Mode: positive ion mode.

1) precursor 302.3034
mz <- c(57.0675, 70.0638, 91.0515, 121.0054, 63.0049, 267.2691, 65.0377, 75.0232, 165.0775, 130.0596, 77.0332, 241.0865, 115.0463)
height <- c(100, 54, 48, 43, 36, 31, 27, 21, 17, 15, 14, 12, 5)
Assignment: Ion formula probably C18H40NO2+. Some main peaks are unassigned, so the spectrum may be mixed. RT 2.3 min.

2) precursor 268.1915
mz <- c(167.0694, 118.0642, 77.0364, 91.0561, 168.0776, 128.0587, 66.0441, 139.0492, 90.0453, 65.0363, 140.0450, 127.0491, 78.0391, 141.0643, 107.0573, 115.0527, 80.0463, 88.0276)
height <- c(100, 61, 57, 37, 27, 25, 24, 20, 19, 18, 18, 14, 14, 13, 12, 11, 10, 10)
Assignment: No annotation. RT 1.9 min.

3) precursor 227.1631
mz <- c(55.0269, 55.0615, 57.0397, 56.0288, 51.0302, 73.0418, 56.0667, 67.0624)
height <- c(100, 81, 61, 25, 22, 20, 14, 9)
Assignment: The ion is C13H23O3+. This scan alone may not settle the call. Some main peaks are unassigned, so the spectrum may be mixed. RT 2.1 min.

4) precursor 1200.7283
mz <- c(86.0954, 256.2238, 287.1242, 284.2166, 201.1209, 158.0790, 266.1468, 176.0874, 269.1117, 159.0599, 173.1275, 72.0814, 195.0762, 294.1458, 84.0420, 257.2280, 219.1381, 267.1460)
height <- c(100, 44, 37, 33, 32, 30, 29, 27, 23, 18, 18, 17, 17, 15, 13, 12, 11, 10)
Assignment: Small ions: 86.0954 C5H12N+, 72.0814 C4H10N+. Possible markers: 86.0954 (leucine or isoleucine immonium). RT 2.6 min.

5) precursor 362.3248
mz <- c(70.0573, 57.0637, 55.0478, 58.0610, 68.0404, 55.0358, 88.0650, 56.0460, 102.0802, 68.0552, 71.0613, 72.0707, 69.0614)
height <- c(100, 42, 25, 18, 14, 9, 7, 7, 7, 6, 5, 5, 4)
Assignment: Ion formula probably C20H44NO4+. This scan alone may not settle the call. Some main peaks are unassigned, so the spectrum may be mixed. RT 2.0 min.

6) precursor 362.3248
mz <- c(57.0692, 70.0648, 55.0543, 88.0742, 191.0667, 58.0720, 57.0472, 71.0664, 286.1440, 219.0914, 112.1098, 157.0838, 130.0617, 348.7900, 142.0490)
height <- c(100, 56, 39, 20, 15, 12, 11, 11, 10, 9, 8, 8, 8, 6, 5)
annotation <- c("C4H9+", "C4H8N+", "C4H7+", "C4H10NO+", NA, NA, NA, NA, NA, NA, NA, "C8H13O3+", NA, NA, NA)
Assignment: Ion formula probably C20H44NO4+. Confidence 0.87. RT 2.0 min.
Candidates for C20H43NO4 [M+H]+, with the chance of each: CCCCCCCCCCCCN(CCOCCO)CCOCCO, p=0.12; CCCCOCCOCCN(CCOCCCC)CCOCCCC, p=0.05; not listed, p=0.83

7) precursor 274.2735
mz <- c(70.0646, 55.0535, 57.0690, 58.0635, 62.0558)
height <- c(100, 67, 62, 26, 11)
annotation <- c("C4H8N+", "C4H7+", "C4H9+", "C3H8N+", NA)
Assignment: Ion C16H36NO2+, likely [M+H]+ of C16H35NO2; structure open. Class: Organonitrogen compounds. Confidence 0.78. RT 2.0 min.
Candidates for C16H35NO2 [M+H]+, with the chance of each: Lauryldiethanolamine, CCCCCCCCCCCCN(CCO)CCO, p=0.39; not listed, p=0.61

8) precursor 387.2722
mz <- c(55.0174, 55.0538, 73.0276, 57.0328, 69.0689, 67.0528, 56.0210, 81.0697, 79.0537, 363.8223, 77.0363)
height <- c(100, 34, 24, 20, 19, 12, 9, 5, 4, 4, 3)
annotation <- c("C3H3O+", "C4H7+", "C3H5O2+", "C3H5O+", "C5H9+", "C5H7+", NA, "C6H9+", NA, NA, NA)
Assignment: Ion formula probably C21H39O6+. Confidence 0.64. RT 2.3 min.

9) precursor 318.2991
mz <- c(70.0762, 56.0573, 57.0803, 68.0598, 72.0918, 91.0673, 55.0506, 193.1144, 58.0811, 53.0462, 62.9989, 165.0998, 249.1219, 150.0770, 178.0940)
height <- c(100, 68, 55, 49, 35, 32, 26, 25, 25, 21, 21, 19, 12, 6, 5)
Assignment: Ion formula probably C18H40NO3+. Some main peaks are unassigned, so the spectrum may be mixed. RT 2.1 min.

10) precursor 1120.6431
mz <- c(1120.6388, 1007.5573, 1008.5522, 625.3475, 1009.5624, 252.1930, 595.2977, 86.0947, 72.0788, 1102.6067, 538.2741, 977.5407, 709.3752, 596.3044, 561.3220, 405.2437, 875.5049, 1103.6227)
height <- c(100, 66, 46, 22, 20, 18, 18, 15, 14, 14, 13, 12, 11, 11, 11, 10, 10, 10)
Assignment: Mass differences fit NH3 to 1103.6227. Small ions: 86.0947 C5H12N+. Possible markers: 86.0947 (leucine or isoleucine immonium). RT 2.4 min.

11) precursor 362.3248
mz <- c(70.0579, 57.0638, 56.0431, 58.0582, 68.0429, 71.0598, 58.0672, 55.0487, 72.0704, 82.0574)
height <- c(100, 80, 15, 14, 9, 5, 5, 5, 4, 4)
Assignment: Ion formula probably C20H44NO4+. This scan alone may not settle the call. Some main peaks are unassigned, so the spectrum may be mixed. RT 2.0 min.

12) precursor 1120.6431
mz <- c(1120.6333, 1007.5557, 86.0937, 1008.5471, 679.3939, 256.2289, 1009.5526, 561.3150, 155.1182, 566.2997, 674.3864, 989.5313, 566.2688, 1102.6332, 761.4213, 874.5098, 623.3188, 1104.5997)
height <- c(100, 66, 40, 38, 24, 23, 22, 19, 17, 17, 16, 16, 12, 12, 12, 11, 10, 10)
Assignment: Mass differences fit H2O to 1102.6332. RT 2.5 min.

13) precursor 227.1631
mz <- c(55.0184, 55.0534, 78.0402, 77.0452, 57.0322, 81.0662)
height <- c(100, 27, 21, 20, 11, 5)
annotation <- c("C3H3O+", "C4H7+", NA, NA, "C3H5O+", NA)
Assignment: Ion C13H23O3+, likely [M+H]+ of C13H22O3; structure open. Confidence 0.90. RT 2.3 min.
Candidates for C13H22O3 [M+H]+, with the chance of each: 8-ethenoxyoctyl prop-2-enoate, C=COCCCCCCCCOC(=O)C=C, p=0.12; not listed, p=0.88

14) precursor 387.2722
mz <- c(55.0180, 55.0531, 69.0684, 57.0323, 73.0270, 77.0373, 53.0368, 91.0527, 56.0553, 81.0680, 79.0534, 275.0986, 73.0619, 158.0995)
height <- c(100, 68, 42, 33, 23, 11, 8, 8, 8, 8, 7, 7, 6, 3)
annotation <- c("C3H3O+", "C4H7+", "C5H9+", "C3H5O+", "C3H5O2+", "C6H5+", "C4H5+", "C7H7+", NA, "C6H9+", "C6H7+", NA, NA, NA)
Assignment: Ion formula probably C21H39O6+. Confidence 0.64. RT 2.3 min.

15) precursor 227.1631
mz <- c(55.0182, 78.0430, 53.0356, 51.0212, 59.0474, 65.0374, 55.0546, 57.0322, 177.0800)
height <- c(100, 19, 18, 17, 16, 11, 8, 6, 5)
annotation <- c("C3H3O+", NA, NA, "C4H3+", "C3H7O+", "C5H5+", "C4H7+", "C3H5O+", NA)
Assignment: Ion C13H23O3+, likely [M+H]+ of C13H22O3; structure open. Confidence 0.70. RT 2.4 min.

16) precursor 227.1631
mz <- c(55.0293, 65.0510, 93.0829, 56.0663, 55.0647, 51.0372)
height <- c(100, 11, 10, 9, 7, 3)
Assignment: The ion is C13H23O3+. This scan alone may not settle the call. Some main peaks are unassigned, so the spectrum may be mixed. RT 2.1 min.

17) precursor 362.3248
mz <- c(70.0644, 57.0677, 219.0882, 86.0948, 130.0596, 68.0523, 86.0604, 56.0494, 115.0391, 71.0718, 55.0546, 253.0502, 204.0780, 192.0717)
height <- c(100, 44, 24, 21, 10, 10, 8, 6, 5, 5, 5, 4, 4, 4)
annotation <- c("C4H8N+", NA, NA, "C5H12N+", NA, NA, "C4H8NO+", "C3H6N+", "C5H7O3+", NA, "C4H7+", NA, NA, NA)
Assignment: Ion formula probably C20H44NO4+. This scan alone may not settle the call. Confidence 0.84. RT 2.1 min.

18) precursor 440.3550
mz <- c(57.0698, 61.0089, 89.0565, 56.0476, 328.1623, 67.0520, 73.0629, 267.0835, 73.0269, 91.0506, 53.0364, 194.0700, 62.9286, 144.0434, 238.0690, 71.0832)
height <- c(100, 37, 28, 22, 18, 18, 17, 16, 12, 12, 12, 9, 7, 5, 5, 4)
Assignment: Ion formula probably C22H50NO7+. This scan alone may not settle the call. Some main peaks are unassigned, so the spectrum may be mixed. RT 2.4 min.

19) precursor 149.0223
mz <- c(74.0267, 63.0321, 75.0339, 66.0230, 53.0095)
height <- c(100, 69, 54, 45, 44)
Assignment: Ion formula probably C8H5O3+. This scan alone may not settle the call. Some main peaks are unassigned, so the spectrum may be mixed. RT 2.1 min.

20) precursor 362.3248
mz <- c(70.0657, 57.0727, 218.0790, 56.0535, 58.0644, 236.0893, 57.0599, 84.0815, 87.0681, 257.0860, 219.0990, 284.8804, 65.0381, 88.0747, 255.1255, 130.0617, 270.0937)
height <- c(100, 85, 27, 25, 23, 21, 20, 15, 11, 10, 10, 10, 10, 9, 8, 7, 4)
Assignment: Ion formula probably C20H44NO4+. Some main peaks are unassigned, so the spectrum may be mixed. RT 2.0 min.

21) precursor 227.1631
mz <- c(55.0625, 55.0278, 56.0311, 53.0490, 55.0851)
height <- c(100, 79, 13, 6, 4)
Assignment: The ion is C13H23O3+. This scan alone may not settle the call. Some main peaks are unassigned, so the spectrum may be mixed. RT 2.1 min.

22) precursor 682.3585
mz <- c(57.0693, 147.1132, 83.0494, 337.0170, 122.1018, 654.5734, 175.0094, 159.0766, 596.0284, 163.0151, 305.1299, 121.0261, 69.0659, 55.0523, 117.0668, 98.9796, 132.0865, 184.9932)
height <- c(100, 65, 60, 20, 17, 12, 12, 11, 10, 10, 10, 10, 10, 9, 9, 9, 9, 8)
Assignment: Small ions: 57.0693 C4H9+. RT 2.9 min.

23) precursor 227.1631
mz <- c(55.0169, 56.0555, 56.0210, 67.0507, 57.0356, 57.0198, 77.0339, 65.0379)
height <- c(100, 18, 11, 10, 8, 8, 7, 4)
annotation <- c("C3H3O+", NA, NA, NA, NA, NA, NA, NA)
Assignment: The ion is C13H23O3+. This scan alone may not settle the call. Confidence 0.97. RT 2.3 min.

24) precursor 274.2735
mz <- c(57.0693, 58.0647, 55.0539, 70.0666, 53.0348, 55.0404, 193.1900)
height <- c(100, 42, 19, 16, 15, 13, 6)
annotation <- c("C4H9+", "C3H8N+", "C4H7+", NA, NA, NA, NA)
Assignment: [M+H]+ of C16H35NO2; probably Lauryldiethanolamine, CCCCCCCCCCCCN(CCO)CCO or a near isomer. Class: Organonitrogen compounds. Confidence 0.80. RT 2.0 min.
Candidates for C16H35NO2 [M+H]+, with the chance of each: Lauryldiethanolamine, CCCCCCCCCCCCN(CCO)CCO, p=0.80; not listed, p=0.20

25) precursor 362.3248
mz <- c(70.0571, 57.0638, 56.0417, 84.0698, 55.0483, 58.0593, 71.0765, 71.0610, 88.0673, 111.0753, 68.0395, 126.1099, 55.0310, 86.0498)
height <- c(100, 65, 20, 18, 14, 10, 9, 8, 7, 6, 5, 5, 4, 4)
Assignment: Ion formula probably C20H44NO4+. This scan alone may not settle the call. Some main peaks are unassigned, so the spectrum may be mixed. RT 2.0 min.

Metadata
Sample origin: Antarctic bacteria
MS platform: Agilent QTOF
Run details: medium: CGA
Project: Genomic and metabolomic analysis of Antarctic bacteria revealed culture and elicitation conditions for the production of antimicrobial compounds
